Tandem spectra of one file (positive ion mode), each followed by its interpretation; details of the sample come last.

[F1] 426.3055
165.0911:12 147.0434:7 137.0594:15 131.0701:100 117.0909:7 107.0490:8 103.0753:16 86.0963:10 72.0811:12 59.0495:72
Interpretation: Likely formula C20H40O8 ([M+NH4]+, ion C20H44NO8+). A better scan would help confirm this. (p = 0.75). Elutes at 202 s.
Peak assignments: 59.0495: C3H7O+; 103.0753: C5H11O2+; 107.0490: C7H7O+; 117.0909: C6H13O2+; 131.0701: C6H11O3+; 137.0594: C8H9O2+; 147.0434: C9H7O2+; 165.0911: C10H13O2+

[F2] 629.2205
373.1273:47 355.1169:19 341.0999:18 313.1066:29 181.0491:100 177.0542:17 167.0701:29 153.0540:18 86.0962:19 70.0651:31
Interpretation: Candidate ion formulas, none certain: C27H37N2O15+, score 0.12. Small ions: 86.0962 C5H12N+, 70.0651 C4H8N+. Possible markers: 86.0962 (leucine or isoleucine immonium), 70.0651 (proline immonium). Elutes at 203 s.

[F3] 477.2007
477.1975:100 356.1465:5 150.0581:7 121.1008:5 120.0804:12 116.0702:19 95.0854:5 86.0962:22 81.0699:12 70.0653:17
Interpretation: Tentative composition C25H30N2NaO6+. This ion alone may not settle the call. (p = 0.73). Elutes at 203 s.
Peak assignments: 70.0653: C4H8N+; 81.0699: C6H9+; 86.0962: C5H12N+; 95.0854: C7H11+; 116.0702: C5H10NO2+; 120.0804: C8H10N+; 121.1008: C9H13+; 356.1465: C18H23NNaO5+; 477.1975: C25H30N2NaO6+ (precursor)

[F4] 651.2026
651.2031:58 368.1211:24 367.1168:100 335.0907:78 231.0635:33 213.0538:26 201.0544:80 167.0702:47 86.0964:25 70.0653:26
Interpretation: Candidate ion formulas, none certain: C29H35N2O15+, score 0.28. Small ions: 86.0964 C5H12N+, 70.0653 C4H8N+. Possible markers: 86.0964 (leucine or isoleucine immonium), 70.0653 (proline immonium). Elutes at 204 s.

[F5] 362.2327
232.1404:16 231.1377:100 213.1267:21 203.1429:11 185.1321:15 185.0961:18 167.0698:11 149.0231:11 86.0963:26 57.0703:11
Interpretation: Likely formula C21H31NO4 ([M+H]+, ion C21H32NO4+). (p = 0.75). Elutes at 204 s.
Peak assignments: 57.0703: C4H9+; 86.0963: C5H12N+; 149.0231: C8H5O3+; 167.0698: C9H11O3+; 185.0961: C13H13O+; 185.1321: C14H17+; 203.1429: C14H19O+; 213.1267: C15H17O+; 231.1377: C15H19O2+

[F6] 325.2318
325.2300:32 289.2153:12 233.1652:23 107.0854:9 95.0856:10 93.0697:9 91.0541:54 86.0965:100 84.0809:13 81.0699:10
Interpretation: Small ions: 107.0854 C8H11+, 95.0856 C7H11+, 93.0697 C7H9+, 91.0541 C7H7+, 86.0965 C5H12N+, 84.0809 C5H10N+, 81.0699 C6H9+. Possible markers: 91.0541 (benzyl or tropylium), 86.0965 (leucine or isoleucine immonium). Elutes at 204 s.

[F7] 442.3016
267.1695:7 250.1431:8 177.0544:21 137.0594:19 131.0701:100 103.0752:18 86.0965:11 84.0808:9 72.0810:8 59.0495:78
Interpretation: Tentative composition C20H44NO9+. (p = 0.50). Elutes at 205 s.
Peak assignments: 59.0495: C3H7O+; 103.0752: C5H11O2+; 131.0701: C6H11O3+; 137.0594: C8H9O2+; 177.0544: C10H9O3+

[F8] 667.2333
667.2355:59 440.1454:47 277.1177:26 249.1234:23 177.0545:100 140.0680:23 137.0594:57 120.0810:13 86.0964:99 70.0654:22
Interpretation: Small ions: 120.0810 C8H10N+, 86.0964 C5H12N+, 70.0654 C4H8N+. Possible markers: 86.0964 (leucine or isoleucine immonium), 70.0654 (proline immonium). Elutes at 205 s.

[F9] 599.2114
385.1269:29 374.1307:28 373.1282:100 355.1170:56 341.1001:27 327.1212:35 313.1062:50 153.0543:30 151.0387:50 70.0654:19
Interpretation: Small ions: 70.0654 C4H8N+. Possible markers: 70.0654 (proline immonium). Elutes at 205 s.

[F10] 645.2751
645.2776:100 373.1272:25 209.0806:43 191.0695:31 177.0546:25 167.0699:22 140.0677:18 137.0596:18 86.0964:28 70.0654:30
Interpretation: Small ions: 86.0964 C5H12N+, 70.0654 C4H8N+. Possible markers: 86.0964 (leucine or isoleucine immonium), 70.0654 (proline immonium). Elutes at 205 s.

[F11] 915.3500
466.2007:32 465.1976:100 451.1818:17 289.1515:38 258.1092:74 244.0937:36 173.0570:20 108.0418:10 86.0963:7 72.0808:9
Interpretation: Small ions: 86.0963 C5H12N+, 72.0808 C4H10N+. Elutes at 206 s.

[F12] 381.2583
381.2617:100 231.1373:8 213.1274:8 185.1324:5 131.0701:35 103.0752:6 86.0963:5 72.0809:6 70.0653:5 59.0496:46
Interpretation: Small ions: 86.0963 C5H12N+, 72.0809 C4H10N+, 70.0653 C4H8N+, 59.0496 C3H7O+. Elutes at 206 s.

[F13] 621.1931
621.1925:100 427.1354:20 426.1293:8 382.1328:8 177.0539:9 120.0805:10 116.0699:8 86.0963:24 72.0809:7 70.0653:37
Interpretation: Small ions: 120.0805 C8H10N+, 116.0699 C5H10NO2+, 86.0963 C5H12N+, 72.0809 C4H10N+, 70.0653 C4H8N+. Possible markers: 120.0805 (phenylalanine immonium), 86.0963 (leucine or isoleucine immonium), 70.0653 (proline immonium). Elutes at 207 s.

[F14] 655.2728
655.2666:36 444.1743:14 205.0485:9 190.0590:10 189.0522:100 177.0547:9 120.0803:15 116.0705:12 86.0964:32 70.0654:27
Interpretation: Small ions: 120.0803 C8H10N+, 116.0705 C5H10NO2+, 86.0964 C5H12N+, 70.0654 C4H8N+. Possible markers: 120.0803 (phenylalanine immonium), 86.0964 (leucine or isoleucine immonium), 70.0654 (proline immonium). Elutes at 207 s.

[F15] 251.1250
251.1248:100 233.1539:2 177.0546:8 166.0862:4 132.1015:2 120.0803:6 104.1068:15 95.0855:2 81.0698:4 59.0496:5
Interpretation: Small ions: 120.0803 C8H10N+, 104.1068 C5H14NO+, 95.0855 C7H11+, 81.0698 C6H9+, 59.0496 C3H7O+. Possible markers: 120.0803 (phenylalanine immonium), 104.1068 (choline). Elutes at 207 s.

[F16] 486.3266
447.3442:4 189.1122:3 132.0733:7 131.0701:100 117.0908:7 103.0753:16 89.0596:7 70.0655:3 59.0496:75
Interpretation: Candidate ion formulas, none certain: C22H48NO10+, score 0.37. Small ions: 89.0596 C4H9O2+, 59.0496 C3H7O+. Elutes at 209 s.

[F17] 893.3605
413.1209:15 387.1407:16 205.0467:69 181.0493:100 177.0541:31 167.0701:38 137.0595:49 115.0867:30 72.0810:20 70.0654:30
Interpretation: Small ions: 115.0867 C5H11N2O+, 72.0810 C4H10N+, 70.0654 C4H8N+. Possible markers: 70.0654 (proline immonium). Elutes at 209 s.

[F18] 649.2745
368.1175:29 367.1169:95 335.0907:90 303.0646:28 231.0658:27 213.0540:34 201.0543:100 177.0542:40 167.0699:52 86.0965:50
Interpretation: Likely formula C35H40N2O10 ([M+H]+, ion C35H41N2O10+). (p = 0.82). Elutes at 210 s.
Peak assignments: 86.0965: C5H12N+; 167.0699: C9H11O3+; 177.0542: C10H9O3+; 201.0543: C12H9O3+; 213.0540: C13H9O3+; 231.0658: C13H11O4+; 303.0646: C19H11O4+; 335.0907: C20H15O5+; 367.1169: C21H19O6+
Possible structures for C35H40N2O10 [M+H]+ (probability): COc1cc(C=CC(=O)NCCCCNC(=O)C=Cc2cc(OC)c3c(c2)C(CO)C(c2cc(OC)c(O)c(OC)c2)O3)ccc1O (in silico): 0.10; none of these: 0.90

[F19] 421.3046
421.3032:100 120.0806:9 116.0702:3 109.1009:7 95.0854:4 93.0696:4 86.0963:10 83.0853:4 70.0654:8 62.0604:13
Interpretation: Tentative composition C24H41N2O4+. A better scan would help confirm this. (p = 0.69). Elutes at 210 s.
Peak assignments: 62.0604: C2H8NO+; 70.0654: C4H8N+; 83.0853: C6H11+; 86.0963: C5H12N+; 93.0696: C7H9+; 95.0854: C7H11+; 109.1009: C8H13+; 116.0702: C5H10NO2+; 120.0806: C8H10N+; 421.3032: C24H41N2O4+ (precursor)

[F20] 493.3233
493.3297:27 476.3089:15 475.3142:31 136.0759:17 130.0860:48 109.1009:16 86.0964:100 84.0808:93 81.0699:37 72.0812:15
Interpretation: Candidate ion formulas, none certain: C27H45N2O6+, score 0.29. Neutral losses: H2O to 475.3142. Small ions: 136.0759 C8H10NO+, 109.1009 C8H13+, 86.0964 C5H12N+, 84.0808 C5H10N+, 81.0699 C6H9+, 72.0812 C4H10N+. Possible markers: 136.0759 (tyrosine immonium), 86.0964 (leucine or isoleucine immonium), 84.0808 (lysine or pipecolate immonium). Elutes at 211 s.

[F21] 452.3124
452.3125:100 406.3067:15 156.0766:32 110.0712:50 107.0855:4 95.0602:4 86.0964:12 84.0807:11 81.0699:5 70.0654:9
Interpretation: Tentative composition C24H42N3O5+. (p = 0.62). Elutes at 211 s.
Peak assignments: 70.0654: C4H8N+; 81.0699: C6H9+; 84.0807: C5H10N+; 86.0964: C5H12N+; 95.0602: C5H7N2+; 107.0855: C8H11+; 110.0712: C5H8N3+; 156.0766: C6H10N3O2+; 406.3067: C23H40N3O3+; 452.3125: C24H42N3O5+ (precursor)
Possible structures for C24H41N3O5 [M+H]+ (probability): O=C(O)CCCCCCCCCCCCCCCCC(=O)NC(Cc1cnc[nH]1)C(=O)O (in silico): 0.21; none of these: 0.79

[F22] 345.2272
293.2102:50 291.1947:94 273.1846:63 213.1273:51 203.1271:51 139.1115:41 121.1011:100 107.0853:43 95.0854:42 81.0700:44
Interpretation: Neutral losses: 3 H2O to 291.1947. Small ions: 121.1011 C9H13+, 107.0853 C8H11+, 95.0854 C7H11+, 81.0700 C6H9+. Elutes at 211 s.

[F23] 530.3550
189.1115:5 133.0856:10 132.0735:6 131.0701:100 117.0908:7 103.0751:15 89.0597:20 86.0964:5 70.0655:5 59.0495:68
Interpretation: Tentative composition C24H52NO11+. (p = 0.61). Elutes at 213 s.
Peak assignments: 59.0495: C3H7O+; 89.0597: C4H9O2+; 103.0751: C5H11O2+; 117.0908: C6H13O2+; 131.0701: C6H11O3+; 133.0856: C6H13O3+; 189.1115: C9H17O4+

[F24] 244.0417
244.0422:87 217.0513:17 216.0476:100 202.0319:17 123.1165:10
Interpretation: Likely formula C13H9NO2S ([M+H]+, ion C13H10NO2S+). (p = 0.72). Elutes at 217 s.
Peak assignments: 202.0319: C11H8NOS+; 216.0476: C12H10NOS+; 244.0422: C13H10NO2S+ (precursor)

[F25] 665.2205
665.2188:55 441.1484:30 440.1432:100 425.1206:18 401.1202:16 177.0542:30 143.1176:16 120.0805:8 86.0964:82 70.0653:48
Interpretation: Small ions: 120.0805 C8H10N+, 86.0964 C5H12N+, 70.0653 C4H8N+. Possible markers: 86.0964 (leucine or isoleucine immonium), 70.0653 (proline immonium). Elutes at 218 s.

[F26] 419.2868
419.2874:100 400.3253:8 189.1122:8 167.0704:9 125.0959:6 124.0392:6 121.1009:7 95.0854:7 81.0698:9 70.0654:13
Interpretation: Tentative composition C22H40N2NaO4+. This ion alone may not settle the call. (p = 0.73). Elutes at 219 s.
Peak assignments: 70.0654: C4H8N+; 81.0698: C6H9+; 95.0854: C7H11+; 121.1009: C9H13+; 124.0392: C6H6NO2+; 125.0959: C8H13O+; 167.0704: C9H11O3+; 189.1122: C9H17O4+; 419.2874: C22H40N2NaO4+ (precursor)

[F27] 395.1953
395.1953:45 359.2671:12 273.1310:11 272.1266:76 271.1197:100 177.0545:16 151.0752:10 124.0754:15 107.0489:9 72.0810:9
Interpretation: Tentative composition C23H27N2O4+. (p = 0.81). Elutes at 220 s.
Peak assignments: 72.0810: C4H10N+; 107.0489: C7H7O+; 124.0754: C7H10NO+; 151.0752: C9H11O2+; 177.0545: C10H9O3+; 271.1197: C16H17NO3+•; 272.1266: C16H18NO3+; 395.1953: C23H27N2O4+ (precursor)

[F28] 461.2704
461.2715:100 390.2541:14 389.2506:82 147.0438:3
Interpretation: Tentatively CCCCCCOCCOCCOCCOCCOCCOCCOCCC(=O)O or a related isomer (C21H42O9, [M+Na]+). Class: Carboxylic acids and derivatives. (p = 0.51). Elutes at 221 s.
Possible structures for C21H42O9 [M+Na]+ (probability): CCCCCCOCCOCCOCCOCCOCCOCCOCCC(=O)O: 0.38; CC(O)COC(C)COC(C)COC(C)COC(C)COC(C)COCCC(=O)O: 0.17; CC(O)COC(C)COC(C)COC(C)COC(C)COC(C)COC(C)C(=O)O (in silico): 0.03; none of these: 0.42

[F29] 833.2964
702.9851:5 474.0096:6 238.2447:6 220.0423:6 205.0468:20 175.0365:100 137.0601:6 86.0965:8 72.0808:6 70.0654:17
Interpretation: Small ions: 86.0965 C5H12N+, 72.0808 C4H10N+, 70.0654 C4H8N+. Possible markers: 70.0654 (proline immonium). Elutes at 221 s.

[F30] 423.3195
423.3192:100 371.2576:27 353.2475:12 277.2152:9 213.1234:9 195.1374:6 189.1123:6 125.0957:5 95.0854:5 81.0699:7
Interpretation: Candidate ion formulas, none certain: C24H43N2O4+, score 0.23. Small ions: 95.0854 C7H11+, 81.0699 C6H9+. Elutes at 222 s.

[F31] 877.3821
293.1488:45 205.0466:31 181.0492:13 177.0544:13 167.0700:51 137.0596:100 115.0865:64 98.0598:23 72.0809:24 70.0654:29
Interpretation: Small ions: 115.0865 C5H11N2O+, 72.0809 C4H10N+, 70.0654 C4H8N+. Possible markers: 70.0654 (proline immonium). Elutes at 223 s.

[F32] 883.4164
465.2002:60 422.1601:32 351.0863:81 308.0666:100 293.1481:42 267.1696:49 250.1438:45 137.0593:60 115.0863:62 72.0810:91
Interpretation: Small ions: 115.0863 C5H11N2O+, 72.0810 C4H10N+. Elutes at 223 s.

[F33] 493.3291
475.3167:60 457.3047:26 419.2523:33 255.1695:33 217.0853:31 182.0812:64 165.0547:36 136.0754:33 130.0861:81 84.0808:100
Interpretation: Likely formula C27H44N2O6 ([M+H]+, ion C27H45N2O6+). (p = 0.77). Elutes at 223 s.
Peak assignments: 84.0808: C5H10N+; 130.0861: C6H12NO2+; 136.0754: C8H10NO+; 165.0547: C9H9O3+; 182.0812: C9H12NO3+; 217.0853: C13H13O3+; 255.1695: C13H23N2O3+; 419.2523: C23H35N2O5+; 457.3047: C27H41N2O4+; 475.3167: C27H43N2O5+

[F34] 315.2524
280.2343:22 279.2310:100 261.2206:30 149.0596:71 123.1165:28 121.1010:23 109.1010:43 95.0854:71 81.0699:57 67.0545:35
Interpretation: Tentatively the lipid FA 18:1;O2 (C18H34O4, [M+H]+). (p = 0.53). Elutes at 225 s.
Peak assignments: 67.0545: C5H7+; 81.0699: C6H9+; 95.0854: C7H11+; 109.1010: C8H13+; 121.1010: C9H13+; 123.1165: C9H15+; 261.2206: C18H29O+; 279.2310: C18H31O2+

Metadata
Organism or sample type: Mus musculus
Acquired on: Q Exactive
Strain: C57BL/6N
Material: feces
Method: C18 UHPLC, Q Exactive, positive mode
Title: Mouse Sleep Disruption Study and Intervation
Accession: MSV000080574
